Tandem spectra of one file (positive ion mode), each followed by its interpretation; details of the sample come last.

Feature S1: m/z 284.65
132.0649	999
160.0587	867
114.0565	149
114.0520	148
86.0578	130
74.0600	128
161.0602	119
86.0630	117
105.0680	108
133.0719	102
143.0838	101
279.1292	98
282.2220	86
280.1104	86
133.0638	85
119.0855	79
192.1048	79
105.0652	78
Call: Fragments with one fitting formula: 74.0600 C3H8NO+. Retention 774 s.

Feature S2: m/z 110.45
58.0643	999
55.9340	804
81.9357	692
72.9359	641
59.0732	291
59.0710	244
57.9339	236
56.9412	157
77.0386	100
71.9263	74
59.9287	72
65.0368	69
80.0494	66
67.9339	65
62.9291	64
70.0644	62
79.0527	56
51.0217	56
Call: Unknown. Retention 775 s.

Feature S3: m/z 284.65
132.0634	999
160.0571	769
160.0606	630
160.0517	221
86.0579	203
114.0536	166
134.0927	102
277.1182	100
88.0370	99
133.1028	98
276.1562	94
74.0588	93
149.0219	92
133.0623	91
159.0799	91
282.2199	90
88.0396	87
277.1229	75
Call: No confident match or formula. Retention 776 s.

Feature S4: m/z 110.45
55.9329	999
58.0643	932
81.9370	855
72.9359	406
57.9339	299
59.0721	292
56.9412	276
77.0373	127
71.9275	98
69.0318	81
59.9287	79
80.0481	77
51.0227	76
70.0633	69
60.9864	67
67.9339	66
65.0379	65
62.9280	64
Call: No confident match or formula. Retention 776 s.

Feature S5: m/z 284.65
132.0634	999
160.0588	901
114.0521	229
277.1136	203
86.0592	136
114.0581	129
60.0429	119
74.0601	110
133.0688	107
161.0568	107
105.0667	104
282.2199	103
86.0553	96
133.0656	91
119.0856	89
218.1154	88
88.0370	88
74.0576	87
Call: Fragments with one fitting formula: 74.0601 C3H8NO+. Retention 776 s.

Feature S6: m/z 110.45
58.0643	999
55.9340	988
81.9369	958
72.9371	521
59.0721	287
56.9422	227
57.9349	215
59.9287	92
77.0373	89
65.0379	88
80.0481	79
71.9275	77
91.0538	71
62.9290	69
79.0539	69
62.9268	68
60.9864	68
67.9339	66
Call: Unknown. Retention 777 s.

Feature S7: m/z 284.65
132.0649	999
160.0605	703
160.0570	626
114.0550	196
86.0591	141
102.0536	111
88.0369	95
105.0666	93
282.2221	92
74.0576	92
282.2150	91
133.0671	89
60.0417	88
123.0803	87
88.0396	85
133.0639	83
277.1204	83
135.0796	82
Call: Not annotated. Retention 777 s.

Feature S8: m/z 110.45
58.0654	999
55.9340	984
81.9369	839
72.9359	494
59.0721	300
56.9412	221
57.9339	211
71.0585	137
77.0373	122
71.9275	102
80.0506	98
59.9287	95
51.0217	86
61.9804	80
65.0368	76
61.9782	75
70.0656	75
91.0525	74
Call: Not annotated. Retention 777 s.

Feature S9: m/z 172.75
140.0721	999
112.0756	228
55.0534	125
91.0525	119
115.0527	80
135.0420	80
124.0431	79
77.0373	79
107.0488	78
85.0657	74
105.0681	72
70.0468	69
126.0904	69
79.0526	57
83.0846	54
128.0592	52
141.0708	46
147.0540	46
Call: Unassigned. Retention 777 s.

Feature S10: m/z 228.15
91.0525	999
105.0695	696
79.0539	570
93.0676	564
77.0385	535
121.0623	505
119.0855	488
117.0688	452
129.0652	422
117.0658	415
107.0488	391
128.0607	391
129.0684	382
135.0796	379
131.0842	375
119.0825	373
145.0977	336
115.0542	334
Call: Fragments with one fitting formula: 119.0855 C9H11+, 115.0542 C9H7+, 105.0695 C8H9+, 79.0539 C6H7+, 77.0385 C6H5+. Retention 777 s.

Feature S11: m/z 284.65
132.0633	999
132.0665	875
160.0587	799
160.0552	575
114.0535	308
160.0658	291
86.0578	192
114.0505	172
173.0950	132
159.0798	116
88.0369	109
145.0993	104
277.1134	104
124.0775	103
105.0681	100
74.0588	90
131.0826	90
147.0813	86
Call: Not annotated. Retention 778 s.

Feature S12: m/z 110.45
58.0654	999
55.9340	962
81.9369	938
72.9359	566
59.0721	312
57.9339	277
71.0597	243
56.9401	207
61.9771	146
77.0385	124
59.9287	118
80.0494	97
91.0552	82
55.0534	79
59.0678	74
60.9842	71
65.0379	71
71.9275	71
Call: Unassigned. Retention 778 s.

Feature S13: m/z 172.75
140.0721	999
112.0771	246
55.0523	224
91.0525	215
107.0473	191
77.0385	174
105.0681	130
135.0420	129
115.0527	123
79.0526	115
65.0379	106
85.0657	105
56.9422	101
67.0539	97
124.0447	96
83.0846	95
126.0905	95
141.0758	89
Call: Unknown. Retention 778 s.

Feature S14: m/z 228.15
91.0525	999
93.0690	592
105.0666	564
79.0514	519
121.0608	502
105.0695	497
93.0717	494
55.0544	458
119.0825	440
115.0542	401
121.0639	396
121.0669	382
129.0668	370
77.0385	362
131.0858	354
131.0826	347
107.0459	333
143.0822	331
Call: Fragments with one fitting formula: 131.0858 C10H11+, 115.0542 C9H7+, 105.0695 C8H9+, 77.0385 C6H5+, 55.0544 C4H7+. Retention 778 s.

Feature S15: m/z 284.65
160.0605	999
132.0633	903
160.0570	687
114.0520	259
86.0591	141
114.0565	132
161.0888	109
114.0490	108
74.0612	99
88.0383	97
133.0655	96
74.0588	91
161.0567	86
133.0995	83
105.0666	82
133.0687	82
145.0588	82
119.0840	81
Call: No confident match or formula. Retention 778 s.

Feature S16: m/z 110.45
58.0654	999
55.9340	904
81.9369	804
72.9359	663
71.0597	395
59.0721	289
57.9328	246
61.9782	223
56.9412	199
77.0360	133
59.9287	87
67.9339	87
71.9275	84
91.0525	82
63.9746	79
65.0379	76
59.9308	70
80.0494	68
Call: No confident match or formula. Retention 779 s.

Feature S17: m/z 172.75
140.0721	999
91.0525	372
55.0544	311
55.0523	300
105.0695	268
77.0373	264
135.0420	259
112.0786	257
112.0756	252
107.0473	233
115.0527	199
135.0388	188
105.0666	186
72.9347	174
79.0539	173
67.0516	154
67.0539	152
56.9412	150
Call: Not annotated. Retention 779 s.

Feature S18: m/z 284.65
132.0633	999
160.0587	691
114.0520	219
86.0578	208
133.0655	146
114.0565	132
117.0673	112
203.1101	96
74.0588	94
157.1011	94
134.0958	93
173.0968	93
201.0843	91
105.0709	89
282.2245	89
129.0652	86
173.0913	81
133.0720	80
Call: Unknown. Retention 779 s.

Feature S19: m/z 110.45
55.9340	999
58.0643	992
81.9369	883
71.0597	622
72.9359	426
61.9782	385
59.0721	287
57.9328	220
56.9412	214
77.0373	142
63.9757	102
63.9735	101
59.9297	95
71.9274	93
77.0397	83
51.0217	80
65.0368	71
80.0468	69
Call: Unknown. Retention 779 s.

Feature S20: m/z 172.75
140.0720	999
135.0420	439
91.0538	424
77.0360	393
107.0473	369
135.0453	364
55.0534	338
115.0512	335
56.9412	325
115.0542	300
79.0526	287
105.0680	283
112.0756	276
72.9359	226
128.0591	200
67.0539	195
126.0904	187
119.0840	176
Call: Unassigned. Retention 780 s.

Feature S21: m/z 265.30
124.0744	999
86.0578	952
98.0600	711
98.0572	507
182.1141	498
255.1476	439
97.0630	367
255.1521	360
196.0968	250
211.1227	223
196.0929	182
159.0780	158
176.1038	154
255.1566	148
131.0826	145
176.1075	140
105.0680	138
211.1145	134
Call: Not annotated. Retention 780 s.

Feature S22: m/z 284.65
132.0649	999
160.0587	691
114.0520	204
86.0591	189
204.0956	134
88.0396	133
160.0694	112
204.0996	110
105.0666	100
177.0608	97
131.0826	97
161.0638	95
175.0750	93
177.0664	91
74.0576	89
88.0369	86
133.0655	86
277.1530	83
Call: Unassigned. Retention 780 s.

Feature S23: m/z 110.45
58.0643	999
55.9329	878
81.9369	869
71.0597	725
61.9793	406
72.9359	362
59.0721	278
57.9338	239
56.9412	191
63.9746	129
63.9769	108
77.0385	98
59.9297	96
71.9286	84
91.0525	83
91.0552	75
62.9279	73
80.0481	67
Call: Unknown. Retention 780 s.

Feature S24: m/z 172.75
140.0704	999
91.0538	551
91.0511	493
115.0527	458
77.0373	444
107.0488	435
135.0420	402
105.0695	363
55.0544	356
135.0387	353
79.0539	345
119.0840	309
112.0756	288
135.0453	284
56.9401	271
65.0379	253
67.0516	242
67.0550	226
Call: Not annotated. Retention 780 s.

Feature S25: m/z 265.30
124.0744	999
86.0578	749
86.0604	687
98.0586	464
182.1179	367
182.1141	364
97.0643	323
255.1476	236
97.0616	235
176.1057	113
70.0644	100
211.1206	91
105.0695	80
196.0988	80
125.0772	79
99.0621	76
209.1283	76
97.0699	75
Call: Unknown. Retention 780 s.

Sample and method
Source given for the study: Water
Study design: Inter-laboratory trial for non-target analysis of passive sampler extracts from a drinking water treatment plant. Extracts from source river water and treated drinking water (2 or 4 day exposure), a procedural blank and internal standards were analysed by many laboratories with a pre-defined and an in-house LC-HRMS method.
Method: in-house method, reversed-phase LC-HRMS
Material: drinking water passive sampler extract
